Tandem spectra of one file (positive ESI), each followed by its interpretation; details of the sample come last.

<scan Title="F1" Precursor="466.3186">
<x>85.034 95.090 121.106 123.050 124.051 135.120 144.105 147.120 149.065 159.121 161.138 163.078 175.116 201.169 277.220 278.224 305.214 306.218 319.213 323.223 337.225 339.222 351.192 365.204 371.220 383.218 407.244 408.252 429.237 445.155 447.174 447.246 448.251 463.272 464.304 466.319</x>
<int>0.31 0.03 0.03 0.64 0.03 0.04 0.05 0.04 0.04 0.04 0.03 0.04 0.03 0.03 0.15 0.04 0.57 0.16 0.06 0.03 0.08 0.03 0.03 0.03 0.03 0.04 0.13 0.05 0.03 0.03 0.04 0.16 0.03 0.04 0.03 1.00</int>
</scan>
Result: Ion C26H44NO6+, likely [M+H]+ of C26H43NO6; structure open. tR 5.2 min.

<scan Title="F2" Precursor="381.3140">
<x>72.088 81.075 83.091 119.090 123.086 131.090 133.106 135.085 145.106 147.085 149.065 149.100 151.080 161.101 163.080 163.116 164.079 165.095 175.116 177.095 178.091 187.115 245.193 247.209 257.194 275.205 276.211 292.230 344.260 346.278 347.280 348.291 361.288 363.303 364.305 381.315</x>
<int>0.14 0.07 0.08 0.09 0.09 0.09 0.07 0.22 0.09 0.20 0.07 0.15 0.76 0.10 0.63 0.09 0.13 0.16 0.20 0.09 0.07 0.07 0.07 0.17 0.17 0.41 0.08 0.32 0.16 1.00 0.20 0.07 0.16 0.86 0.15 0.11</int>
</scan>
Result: Best ion formula, uncertain: C22H41N2O3+. A better scan would help confirm this. Some main peaks are unassigned, so the spectrum may be mixed. tR 5.3 min.

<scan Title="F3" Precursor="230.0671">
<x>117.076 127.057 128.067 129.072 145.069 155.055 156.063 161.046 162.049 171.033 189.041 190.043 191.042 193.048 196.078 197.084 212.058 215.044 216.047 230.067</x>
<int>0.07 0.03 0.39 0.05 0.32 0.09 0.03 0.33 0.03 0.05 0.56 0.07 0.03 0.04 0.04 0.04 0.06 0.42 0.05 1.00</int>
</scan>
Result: Mass differences fit H2O to 212.058. Ranked ion formulas (unconfirmed): C10H16NOS2+ 0.20. tR 5.3 min.

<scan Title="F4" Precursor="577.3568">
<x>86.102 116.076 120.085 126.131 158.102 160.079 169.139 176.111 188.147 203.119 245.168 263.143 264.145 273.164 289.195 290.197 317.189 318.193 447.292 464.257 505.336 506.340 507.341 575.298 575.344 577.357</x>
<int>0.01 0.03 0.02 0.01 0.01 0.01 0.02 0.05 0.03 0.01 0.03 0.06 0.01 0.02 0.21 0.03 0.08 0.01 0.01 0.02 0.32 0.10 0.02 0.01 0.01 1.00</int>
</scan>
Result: Ion C27H54NaO11+, likely [M+Na]+ of C27H54O11; structure open. This ion alone may not settle the call. Estimated probability 0.87. tR 5.4 min.

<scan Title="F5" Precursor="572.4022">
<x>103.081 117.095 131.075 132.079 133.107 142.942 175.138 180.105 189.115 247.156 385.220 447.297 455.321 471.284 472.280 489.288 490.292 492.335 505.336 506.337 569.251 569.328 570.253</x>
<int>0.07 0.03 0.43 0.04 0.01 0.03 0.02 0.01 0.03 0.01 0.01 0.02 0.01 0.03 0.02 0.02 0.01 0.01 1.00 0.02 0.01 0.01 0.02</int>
<ann>"" "" "" "" "" "" "" "" "" "" "" "" "" "" "" "" "" "" "C26H49O9+ (loss of CH9NO2)" "" "" "" ""</ann>
</scan>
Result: Ion C27H58NO11+, likely [M+NH4]+ of C27H54O11; structure open. A better scan would help confirm this. Estimated probability 0.90. tR 5.5 min.
Candidates for C27H54O11 [M+NH4]+, with the chance of each: CC(O)COC(C)COC(C)COC(C)COC(C)COC(C)COC(C)COC(C)COC(C)C(=O)O (in silico): 19% | CC(O)COC(C)COC(C)COC(C)C(=O)OC(C)COC(C)COC(C)COC(C)COC(C)CO: 6% | CC(O)COC(C)COC(C)COC(C)COC(C)COC(C)COC(C)COC(C)COCCC(=O)O: 3% | other: 72%

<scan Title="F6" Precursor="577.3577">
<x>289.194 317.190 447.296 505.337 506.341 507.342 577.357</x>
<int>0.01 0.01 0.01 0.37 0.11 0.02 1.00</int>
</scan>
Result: Ion C27H54NaO11+, likely [M+Na]+ of C27H54O11; structure open. This ion alone may not settle the call. Estimated probability 0.80. tR 5.5 min.

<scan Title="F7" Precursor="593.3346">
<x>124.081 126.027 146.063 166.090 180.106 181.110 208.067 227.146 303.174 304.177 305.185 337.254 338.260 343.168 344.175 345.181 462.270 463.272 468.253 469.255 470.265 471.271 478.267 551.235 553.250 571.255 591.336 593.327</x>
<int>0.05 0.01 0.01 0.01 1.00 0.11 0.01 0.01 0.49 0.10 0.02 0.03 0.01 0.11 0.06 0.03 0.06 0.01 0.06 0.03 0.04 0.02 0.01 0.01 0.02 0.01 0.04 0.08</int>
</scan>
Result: The ion is C33H45N4O6+. tR 5.5 min.

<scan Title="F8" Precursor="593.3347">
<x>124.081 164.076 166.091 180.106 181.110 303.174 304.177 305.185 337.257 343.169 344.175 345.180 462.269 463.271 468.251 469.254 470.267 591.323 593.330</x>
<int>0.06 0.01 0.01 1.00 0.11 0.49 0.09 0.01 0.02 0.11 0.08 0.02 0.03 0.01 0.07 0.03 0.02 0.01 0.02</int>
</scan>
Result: The ion is C33H45N4O6+. tR 5.5 min.

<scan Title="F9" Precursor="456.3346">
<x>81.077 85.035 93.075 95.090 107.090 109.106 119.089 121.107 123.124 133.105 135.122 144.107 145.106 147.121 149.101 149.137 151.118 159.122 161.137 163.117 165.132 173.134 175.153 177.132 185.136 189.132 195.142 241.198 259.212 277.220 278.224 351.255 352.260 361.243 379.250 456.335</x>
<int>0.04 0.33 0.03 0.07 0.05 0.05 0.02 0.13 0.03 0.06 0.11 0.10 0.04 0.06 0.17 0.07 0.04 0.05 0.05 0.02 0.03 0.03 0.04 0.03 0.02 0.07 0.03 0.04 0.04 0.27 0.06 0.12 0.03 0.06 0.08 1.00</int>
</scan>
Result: Best ion formula, uncertain: C25H46NO6+. tR 5.6 min.

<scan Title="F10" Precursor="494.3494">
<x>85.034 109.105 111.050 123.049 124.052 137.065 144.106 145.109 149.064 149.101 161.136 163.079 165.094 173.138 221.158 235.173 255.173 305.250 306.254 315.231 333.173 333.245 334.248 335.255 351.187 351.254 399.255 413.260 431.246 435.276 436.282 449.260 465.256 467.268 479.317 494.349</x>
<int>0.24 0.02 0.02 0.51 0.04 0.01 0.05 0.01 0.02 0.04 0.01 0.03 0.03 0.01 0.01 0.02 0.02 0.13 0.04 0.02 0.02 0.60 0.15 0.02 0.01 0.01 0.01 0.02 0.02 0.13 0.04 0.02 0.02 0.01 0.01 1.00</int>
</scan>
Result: Best ion formula, uncertain: C28H48NO6+. A better scan would help confirm this. tR 5.7 min.

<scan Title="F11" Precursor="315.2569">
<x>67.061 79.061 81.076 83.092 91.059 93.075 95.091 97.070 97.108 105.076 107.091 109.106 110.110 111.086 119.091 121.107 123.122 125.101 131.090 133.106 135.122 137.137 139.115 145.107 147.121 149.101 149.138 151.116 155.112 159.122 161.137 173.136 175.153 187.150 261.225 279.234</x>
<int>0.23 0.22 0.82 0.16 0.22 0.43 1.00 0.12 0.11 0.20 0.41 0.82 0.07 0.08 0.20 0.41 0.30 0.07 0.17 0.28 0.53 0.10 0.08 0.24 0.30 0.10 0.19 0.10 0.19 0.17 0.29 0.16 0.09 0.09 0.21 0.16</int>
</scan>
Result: Ion C18H35O4+, likely [M+H]+ of C18H34O4; structure open. Some main peaks are unassigned, so the spectrum may be mixed. tR 5.8 min.

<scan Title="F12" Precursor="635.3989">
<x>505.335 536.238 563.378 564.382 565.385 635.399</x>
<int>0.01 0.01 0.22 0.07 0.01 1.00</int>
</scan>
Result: Ion C30H60NaO12+, likely [M+Na]+ of C30H60O12; structure open. This ion alone may not settle the call. Estimated probability 0.88. tR 5.8 min.

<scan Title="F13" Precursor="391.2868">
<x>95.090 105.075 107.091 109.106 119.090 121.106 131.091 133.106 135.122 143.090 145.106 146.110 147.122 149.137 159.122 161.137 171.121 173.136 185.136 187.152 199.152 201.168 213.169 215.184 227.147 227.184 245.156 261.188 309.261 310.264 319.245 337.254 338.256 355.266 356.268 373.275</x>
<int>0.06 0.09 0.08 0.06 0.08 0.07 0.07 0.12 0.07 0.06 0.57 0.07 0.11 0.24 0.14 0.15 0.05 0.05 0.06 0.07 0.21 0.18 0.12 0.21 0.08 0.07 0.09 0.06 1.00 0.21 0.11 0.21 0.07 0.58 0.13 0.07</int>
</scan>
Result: The ion is C24H39O4+. A better scan would help confirm this. tR 5.8 min.

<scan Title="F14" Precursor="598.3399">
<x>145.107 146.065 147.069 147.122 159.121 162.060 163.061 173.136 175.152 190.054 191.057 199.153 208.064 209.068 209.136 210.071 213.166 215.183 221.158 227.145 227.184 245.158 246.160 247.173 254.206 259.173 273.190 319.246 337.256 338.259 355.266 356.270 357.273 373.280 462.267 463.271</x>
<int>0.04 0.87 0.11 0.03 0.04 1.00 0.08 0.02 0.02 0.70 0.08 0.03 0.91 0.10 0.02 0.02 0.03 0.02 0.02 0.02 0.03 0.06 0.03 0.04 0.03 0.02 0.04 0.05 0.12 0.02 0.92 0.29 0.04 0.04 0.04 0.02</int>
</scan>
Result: Ranked ion formulas (unconfirmed): C31H52NO8S+ 0.10. tR 6.0 min.

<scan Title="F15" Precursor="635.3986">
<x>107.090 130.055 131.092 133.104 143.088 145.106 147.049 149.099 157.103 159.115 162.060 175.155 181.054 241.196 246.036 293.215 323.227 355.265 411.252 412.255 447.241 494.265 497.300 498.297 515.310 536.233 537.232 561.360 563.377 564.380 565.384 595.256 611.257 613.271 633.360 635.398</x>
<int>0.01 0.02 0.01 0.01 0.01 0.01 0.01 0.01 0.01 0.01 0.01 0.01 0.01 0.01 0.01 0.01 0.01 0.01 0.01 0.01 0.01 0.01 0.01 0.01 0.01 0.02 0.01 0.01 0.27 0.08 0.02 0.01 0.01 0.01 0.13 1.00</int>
<ann>"" "" "" "" "" "" "" "" "" "" "" "" "" "" "" "" "" "" "" "" "" "" "" "" "" "" "" "" "C27H56NaO10+ (loss of C3H4O2)" "" "" "" "" "" "" "precursor"</ann>
</scan>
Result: Best ion formula, uncertain: C30H60NaO12+. This ion alone may not settle the call. Estimated probability 0.72. tR 6.0 min.

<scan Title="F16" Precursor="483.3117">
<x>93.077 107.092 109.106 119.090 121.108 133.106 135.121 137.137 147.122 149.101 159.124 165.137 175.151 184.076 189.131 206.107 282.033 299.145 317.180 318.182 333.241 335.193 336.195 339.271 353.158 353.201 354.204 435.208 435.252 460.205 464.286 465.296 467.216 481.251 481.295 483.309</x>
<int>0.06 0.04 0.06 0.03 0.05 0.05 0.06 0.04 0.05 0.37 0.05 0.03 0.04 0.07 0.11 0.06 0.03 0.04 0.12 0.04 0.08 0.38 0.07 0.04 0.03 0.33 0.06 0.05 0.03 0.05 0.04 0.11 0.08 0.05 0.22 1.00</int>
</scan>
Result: Small ions: 159.124 C6H15N4O+. tR 6.0 min.

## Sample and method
Source: Mus musculus
Acquired on: impact
Sample metadata: treatment: uninfected control; health: healthy; method: LC-MS C18 positive ESI, maXis Impact; material: feces; latitude and longitude as deposited: 32.84 N, 117.26 W; extract: 50% methanol; time: day 14 post-infection; infection phase: post
MassIVE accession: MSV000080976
